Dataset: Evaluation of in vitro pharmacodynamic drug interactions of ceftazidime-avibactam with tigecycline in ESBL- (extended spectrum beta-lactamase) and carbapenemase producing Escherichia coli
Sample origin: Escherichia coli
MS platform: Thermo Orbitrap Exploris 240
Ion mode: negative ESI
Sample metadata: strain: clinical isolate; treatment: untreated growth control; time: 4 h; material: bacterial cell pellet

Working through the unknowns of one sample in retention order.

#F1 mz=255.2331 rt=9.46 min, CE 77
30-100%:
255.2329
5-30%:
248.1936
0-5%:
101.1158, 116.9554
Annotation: Ion formula C16H31O2-; adduct and structure open.

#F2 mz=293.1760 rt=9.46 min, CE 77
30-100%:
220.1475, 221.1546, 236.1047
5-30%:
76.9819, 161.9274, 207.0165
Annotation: Ranked ion formulas (unconfirmed): C17H25O4- 0.88.

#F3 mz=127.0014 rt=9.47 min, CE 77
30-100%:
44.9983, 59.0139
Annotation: Likely salt cluster ion: C3H4O4Na-. This scan alone may not settle the call.

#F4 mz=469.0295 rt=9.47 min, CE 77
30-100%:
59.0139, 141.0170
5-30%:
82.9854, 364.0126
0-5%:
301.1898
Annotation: Likely salt cluster ion: C12H18O12Na5-. This scan alone may not settle the call.

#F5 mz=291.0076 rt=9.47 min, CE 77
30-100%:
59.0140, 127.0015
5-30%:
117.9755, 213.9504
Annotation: Ion formula probably C7H14Cl2N2O4P-.

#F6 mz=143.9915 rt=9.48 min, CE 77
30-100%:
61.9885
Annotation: Likely salt cluster ion: C2H3NO5Na-. This scan alone may not settle the call.

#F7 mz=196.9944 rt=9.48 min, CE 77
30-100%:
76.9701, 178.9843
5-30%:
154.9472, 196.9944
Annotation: Reads as inorganic or metal-containing ion. This scan alone may not settle the call.

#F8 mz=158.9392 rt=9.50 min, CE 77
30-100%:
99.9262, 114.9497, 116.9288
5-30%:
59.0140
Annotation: Reads as inorganic or metal-containing ion.

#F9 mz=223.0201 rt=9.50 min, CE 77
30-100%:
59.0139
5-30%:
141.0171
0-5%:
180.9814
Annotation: Likely salt cluster ion: C6H9O6Na2-.

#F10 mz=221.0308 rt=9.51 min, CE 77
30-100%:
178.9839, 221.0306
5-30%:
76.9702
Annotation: Reads as inorganic or metal-containing ion.

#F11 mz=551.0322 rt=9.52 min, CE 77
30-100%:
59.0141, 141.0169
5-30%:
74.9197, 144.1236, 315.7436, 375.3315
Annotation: Likely salt cluster ion: C14H21O14Na6-. This scan alone may not settle the call.

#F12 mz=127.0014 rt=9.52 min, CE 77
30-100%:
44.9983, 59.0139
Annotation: Likely salt cluster ion: C3H4O4Na-. This scan alone may not settle the call.

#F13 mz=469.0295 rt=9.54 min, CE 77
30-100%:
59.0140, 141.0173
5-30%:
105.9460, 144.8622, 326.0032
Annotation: Likely salt cluster ion: C12H18O12Na5-. This scan alone may not settle the call.

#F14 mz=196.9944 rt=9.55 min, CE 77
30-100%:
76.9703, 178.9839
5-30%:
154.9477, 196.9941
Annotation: Reads as inorganic or metal-containing ion. This scan alone may not settle the call.

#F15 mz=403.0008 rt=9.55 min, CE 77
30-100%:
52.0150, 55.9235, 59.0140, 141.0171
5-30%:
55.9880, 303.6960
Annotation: Likely salt cluster ion: C10H15O10Na3K-. This scan alone may not settle the call.

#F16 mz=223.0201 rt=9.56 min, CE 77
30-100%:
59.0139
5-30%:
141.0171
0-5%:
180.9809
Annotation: Likely salt cluster ion: C6H9O6Na2-.
